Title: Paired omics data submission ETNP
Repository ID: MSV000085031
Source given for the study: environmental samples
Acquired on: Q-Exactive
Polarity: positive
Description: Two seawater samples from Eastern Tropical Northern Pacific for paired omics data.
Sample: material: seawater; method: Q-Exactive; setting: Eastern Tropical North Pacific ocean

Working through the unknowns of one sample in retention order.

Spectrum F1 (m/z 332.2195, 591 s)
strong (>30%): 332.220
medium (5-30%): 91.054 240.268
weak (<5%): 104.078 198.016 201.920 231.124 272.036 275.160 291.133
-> The ion is C18H31NNaO3+. Another ion of the same compound would help confirm this.

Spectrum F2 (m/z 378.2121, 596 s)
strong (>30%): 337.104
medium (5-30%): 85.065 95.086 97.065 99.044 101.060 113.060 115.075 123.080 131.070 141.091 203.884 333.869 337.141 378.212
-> Ion formula probably C17H32NO8+. (p = 0.54).
Structure candidates for C17H28O8 [M+NH4]+, most likely first: C(OCC(COCC1CO1)(COCC1CO1)COCC1CO1)C1CO1 (23%); something else (77%)
Annotated peaks: 85.065 C5H9O+; 95.086 C7H11+; 97.065 C6H9O+; 99.044 C5H7O2+; 101.060 C5H9O2+; 113.060 C6H9O2+; 115.075 C6H11O2+; 123.080 C8H11O+; 131.070 C6H11O3+; 141.091 C8H13O2+; 378.212 C17H32NO8+ (precursor)

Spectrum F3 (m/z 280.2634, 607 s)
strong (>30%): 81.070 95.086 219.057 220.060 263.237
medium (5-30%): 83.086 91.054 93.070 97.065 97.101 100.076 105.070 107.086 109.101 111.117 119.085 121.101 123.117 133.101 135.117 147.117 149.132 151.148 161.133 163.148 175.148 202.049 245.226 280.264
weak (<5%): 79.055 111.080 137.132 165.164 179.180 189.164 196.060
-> The ion is C18H34NO+. (p = 0.90).
Annotated peaks: 79.055 C6H7+; 81.070 C6H9+; 83.086 C6H11+; 91.054 C7H7+; 93.070 C7H9+; 95.086 C7H11+; 97.065 C6H9O+; 97.101 C7H13+; 100.076 C5H10NO+; 105.070 C8H9+; 107.086 C8H11+; 109.101 C8H13+; 111.080 C7H11O+; 111.117 C8H15+; 119.085 C9H11+; 121.101 C9H13+; 123.117 C9H15+; 133.101 C10H13+; 135.117 C10H15+; 137.132 C10H17+; 147.117 C11H15+; 149.132 C11H17+; 151.148 C11H19+; 163.148 C12H19+; 165.164 C12H21+; 245.226 C18H29+; 263.237 C18H31O+; 280.264 C18H34NO+ (precursor)

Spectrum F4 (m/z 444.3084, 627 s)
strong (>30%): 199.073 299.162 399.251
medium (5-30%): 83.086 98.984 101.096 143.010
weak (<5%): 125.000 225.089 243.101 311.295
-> C20H47NO7P+; most likely C20H43O7P as [M+NH4]+. No structure assigned. (p = 0.84).
Structure candidates for C20H43O7P [M+NH4]+, most likely first: CCCCCCOCCOP(=O)(OCCOCCCC)OCCOCCCC (in silico) (10%); something else (90%)
Annotated peaks: 83.086 C6H11+; 98.984 H4O4P+; 101.096 C6H13O+; 143.010 C2H8O5P+; 199.073 C6H16O5P+; 299.162 C12H28O6P+; 399.251 C18H40O7P+

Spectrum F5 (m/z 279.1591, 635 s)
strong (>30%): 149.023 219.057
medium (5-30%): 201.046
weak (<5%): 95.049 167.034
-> Ion formula probably C16H23O4+. This spectrum alone may not be enough to confirm it.

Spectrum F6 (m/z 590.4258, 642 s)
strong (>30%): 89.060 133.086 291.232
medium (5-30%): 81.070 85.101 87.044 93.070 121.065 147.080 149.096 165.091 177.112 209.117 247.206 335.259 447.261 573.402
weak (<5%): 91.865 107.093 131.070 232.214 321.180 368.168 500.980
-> Tentatively CCCCCCCCCc1ccc(OCCOCCOCCOCCOCCOCCOCCOCCO)cc1 or a related isomer (C31H56O9, [M+NH4]+). Likely class: Phenol ethers. (p = 0.52).
Structure candidates for C31H56O9 [M+NH4]+, most likely first: CCCCCCCCCc1ccc(OCCOCCOCCOCCOCCOCCOCCOCCO)cc1 (30%); CCCCCCC(C)(C)c1ccc(OCCOCCOCCOCCOCCOCCOCCOCCO)cc1 (20%); something else (50%)
Annotated peaks: 81.070 C6H9+; 85.101 C6H13+; 87.044 C4H7O2+; 93.070 C7H9+; 121.065 C8H9O+; 147.080 C10H11O+; 149.096 C10H13O+; 165.091 C10H13O2+; 209.117 C12H17O3+; 247.206 C17H27O+; 291.232 C19H31O2+

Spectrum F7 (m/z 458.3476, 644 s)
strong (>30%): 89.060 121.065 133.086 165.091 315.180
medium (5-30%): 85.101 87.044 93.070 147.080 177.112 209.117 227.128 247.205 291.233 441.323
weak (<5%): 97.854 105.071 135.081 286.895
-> Tentatively CCCCCCCCCc1ccc(OCCOCCOCCOCCOCCO)cc1 or a related isomer (C25H44O6, [M+NH4]+). Likely class: Benzene and substituted derivatives. (p = 0.51).
Structure candidates for C25H44O6 [M+NH4]+, most likely first: CCCCCCC(C)(C)c1ccc(OCCOCCOCCOCCOCCO)cc1 (28%); CCCCCCCCCc1ccc(OCCOCCOCCOCCOCCO)cc1 (14%); something else (58%)
Annotated peaks: 85.101 C6H13+; 87.044 C4H7O2+; 93.070 C7H9+; 121.065 C8H9O+; 135.081 C9H11O+; 147.080 C10H11O+; 165.091 C10H13O2+; 209.117 C12H17O3+; 227.128 C12H19O4+; 247.205 C17H27O+; 315.180 C16H27O6+

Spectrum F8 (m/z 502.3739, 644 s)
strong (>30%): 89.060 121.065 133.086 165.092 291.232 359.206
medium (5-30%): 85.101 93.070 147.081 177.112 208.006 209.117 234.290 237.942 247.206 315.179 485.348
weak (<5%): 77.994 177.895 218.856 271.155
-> Tentatively CCCCCCCCCc1ccc(OCCOCCOCCOCCOCCOCCO)cc1 or a related isomer (C27H48O7, [M+NH4]+). Likely class: Benzene and substituted derivatives. (p = 0.51).
Structure candidates for C27H48O7 [M+NH4]+, most likely first: CCCCCCC(C)(C)c1ccc(OCCOCCOCCOCCOCCOCCO)cc1 (21%); CCCCCCCCCc1ccc(OCCOCCOCCOCCOCCOCCO)cc1 (14%); something else (65%)
Annotated peaks: 85.101 C6H13+; 93.070 C7H9+; 121.065 C8H9O+; 147.081 C10H11O+; 165.092 C10H13O2+; 209.117 C12H17O3+; 247.206 C17H27O+; 359.206 C18H31O7+; 485.348 C27H49O7+

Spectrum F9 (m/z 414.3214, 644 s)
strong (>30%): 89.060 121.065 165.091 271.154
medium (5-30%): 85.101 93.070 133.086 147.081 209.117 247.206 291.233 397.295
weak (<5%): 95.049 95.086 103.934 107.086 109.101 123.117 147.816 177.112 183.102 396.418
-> C23H44NO5+; most likely C23H40O5 as [M+NH4]+. No structure assigned. (p = 1.00).
Structure candidates for C23H40O5 [M+NH4]+, most likely first: CCCCCCC(C)(C)c1ccc(OCCOCCOCCOCCO)cc1 (30%); something else (70%)
Annotated peaks: 85.101 C6H13+; 93.070 C7H9+; 121.065 C8H9O+; 147.081 C10H11O+; 165.091 C10H13O2+; 209.117 C12H17O3+; 271.154 C14H23O5+; 397.295 C23H41O5+

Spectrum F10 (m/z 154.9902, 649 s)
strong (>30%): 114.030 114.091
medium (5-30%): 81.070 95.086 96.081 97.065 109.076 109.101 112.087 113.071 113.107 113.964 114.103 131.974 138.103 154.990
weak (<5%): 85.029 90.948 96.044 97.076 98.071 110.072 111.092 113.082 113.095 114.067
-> No confident formula. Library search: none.

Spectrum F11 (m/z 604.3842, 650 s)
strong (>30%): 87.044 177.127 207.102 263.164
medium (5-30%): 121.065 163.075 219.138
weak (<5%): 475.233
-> [M+NH4]+ of C34H50O8, probably Cc1cc(CCC(=O)OCCOCCOCCOC(=O)CCc2cc(C)c(O)c(C(C)(C)C)c2)cc(C(C)(C)C)c1O. Likely class: Benzene and substituted derivatives. (p = 0.84).
Structure candidates for C34H50O8 [M+NH4]+, most likely first: Cc1cc(CCC(=O)OCCOCCOCCOC(=O)CCc2cc(C)c(O)c(C(C)(C)C)c2)cc(C(C)(C)C)c1O (84%); something else (16%)
Annotated peaks: 87.044 C4H7O2+; 121.065 C8H9O+; 163.075 C10H11O2+; 177.127 C12H17O+ (piece *Cc1cc(C)c(O)c(C(C)(C)C)c1); 207.102 C12H15O3+; 219.138 C14H19O2+ (piece *C(=O)CCc1cc(C)c(O)c(C(C)(C)C)c1); 263.164 C16H23O3+ (piece *CCOC(=O)CCc1cc(C)c(O)c(C(C)(C)C)c1)

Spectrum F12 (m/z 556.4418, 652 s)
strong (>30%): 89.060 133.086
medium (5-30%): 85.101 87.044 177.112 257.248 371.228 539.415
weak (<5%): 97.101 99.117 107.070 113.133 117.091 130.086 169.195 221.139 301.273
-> Tentatively Octaethylene glycol monododecyl ether, CCCCCCCCCCCCOCCOCCOCCOCCOCCOCCOCCOCCO or a related isomer (C28H58O9, [M+NH4]+). (p = 0.58).
Structure candidates for C28H58O9 [M+NH4]+, most likely first: Octaethylene glycol monododecyl ether, CCCCCCCCCCCCOCCOCCOCCOCCOCCOCCOCCOCCO (58%); something else (42%)
Annotated peaks: 85.101 C6H13+; 87.044 C4H7O2+; 89.060 C4H9O2+; 97.101 C7H13+; 117.091 C6H13O2+; 133.086 C6H13O3+; 177.112 C8H17O4+; 221.139 C10H21O5+; 257.248 C16H33O2+; 371.228 C16H35O9+; 539.415 C28H59O9+

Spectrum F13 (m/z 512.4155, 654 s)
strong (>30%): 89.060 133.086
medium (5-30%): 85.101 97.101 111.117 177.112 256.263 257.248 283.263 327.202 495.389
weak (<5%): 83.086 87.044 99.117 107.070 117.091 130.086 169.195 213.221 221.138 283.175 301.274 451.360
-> Tentatively Dodecylheptaglycol, CCCCCCCCCCCCOCCOCCOCCOCCOCCOCCOCCO or a related isomer (C26H54O8, [M+NH4]+). Likely class: Organooxygen compounds. (p = 0.70).
Structure candidates for C26H54O8 [M+NH4]+, most likely first: Dodecylheptaglycol, CCCCCCCCCCCCOCCOCCOCCOCCOCCOCCOCCO (70%); something else (30%)
Annotated peaks: 85.101 C6H13+; 89.060 C4H9O2+; 97.101 C7H13+; 111.117 C8H15+; 117.091 C6H13O2+; 133.086 C6H13O3+; 177.112 C8H17O4+; 221.138 C10H21O5+; 256.263 C16H34NO+; 257.248 C16H33O2+; 327.202 C14H31O8+; 495.389 C26H55O8+

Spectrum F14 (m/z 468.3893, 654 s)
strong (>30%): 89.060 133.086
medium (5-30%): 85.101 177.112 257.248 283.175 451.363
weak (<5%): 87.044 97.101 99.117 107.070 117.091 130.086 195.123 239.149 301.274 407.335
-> C24H54NO7+; most likely C24H50O7 as [M+NH4]+. No structure assigned. (p = 0.82).
Structure candidates for C24H50O7 [M+NH4]+, most likely first: Hexaethylene glycol monododecyl ether, CCCCCCCCCCCCOCCOCCOCCOCCOCCOCCO (38%); CCCCCCCCCCC(C)OCCOCCOCCOCCOCCOCCO (in silico) (5%); something else (57%)
Annotated peaks: 85.101 C6H13+; 257.248 C16H33O2+; 283.175 C12H27O7+; 451.363 C24H51O7+

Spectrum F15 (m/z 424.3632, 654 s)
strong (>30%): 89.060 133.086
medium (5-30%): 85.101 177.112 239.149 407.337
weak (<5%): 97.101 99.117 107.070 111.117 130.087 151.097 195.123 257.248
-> Likely Laureth-5, CCCCCCCCCCCCOCCOCCOCCOCCOCCO or a close isomer (C22H46O6, [M+NH4]+). Likely class: Organooxygen compounds. (p = 0.82).
Structure candidates for C22H46O6 [M+NH4]+, most likely first: Laureth-5, CCCCCCCCCCCCOCCOCCOCCOCCOCCO (82%); something else (18%)
Annotated peaks: 85.101 C6H13+; 107.070 C4H11O3+; 151.097 C6H15O4+; 239.149 C10H23O6+; 407.337 C22H47O6+

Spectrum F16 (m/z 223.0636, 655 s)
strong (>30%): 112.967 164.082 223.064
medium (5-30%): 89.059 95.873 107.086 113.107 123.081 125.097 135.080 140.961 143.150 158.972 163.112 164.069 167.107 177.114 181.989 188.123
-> No confident formula. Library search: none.
